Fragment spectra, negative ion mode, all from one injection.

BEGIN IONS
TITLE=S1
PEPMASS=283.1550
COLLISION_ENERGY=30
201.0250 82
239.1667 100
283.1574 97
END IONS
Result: The ion is C15H23O5-. This scan alone may not settle the call. The spectrum may be mixed. tR 410 s.

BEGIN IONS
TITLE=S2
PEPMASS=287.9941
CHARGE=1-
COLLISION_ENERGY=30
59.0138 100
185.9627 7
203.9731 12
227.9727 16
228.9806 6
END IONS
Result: Precursor loses C2H4O2 to 227.9727. Tentative formulas, best first: C8H8N3O5P2- (score 0.67, explains 94%). The first would be C8H9N3O5P2 as [M-H]-. If C8H8N3O5P2-: main product ions: 227.9727 C6H4N3O3P2-, 203.9731 C4H4N3O3P2-, 59.0138 C2H3O2-. tR 410 s.

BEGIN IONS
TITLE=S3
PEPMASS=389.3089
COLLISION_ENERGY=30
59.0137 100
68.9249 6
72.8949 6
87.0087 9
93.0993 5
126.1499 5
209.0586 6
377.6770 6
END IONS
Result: Tentative formulas, best first: C22H45O3S- (score 0.47, explains 47%). The spectrum may be mixed. tR 410 s.

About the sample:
Organism: Caenorhabditis elegans
Instrument: Thermo Orbitrap ID-X Tribrid
Preparation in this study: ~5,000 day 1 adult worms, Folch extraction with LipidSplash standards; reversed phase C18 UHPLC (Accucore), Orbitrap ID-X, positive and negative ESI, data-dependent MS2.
Material: whole worms (day 1 adults)
Genotype: wild type
Method: negative mode lipidomics, C18
Medium: NGM plates with OP50, 51 mM NaCl
Time: day 1 adult
Project: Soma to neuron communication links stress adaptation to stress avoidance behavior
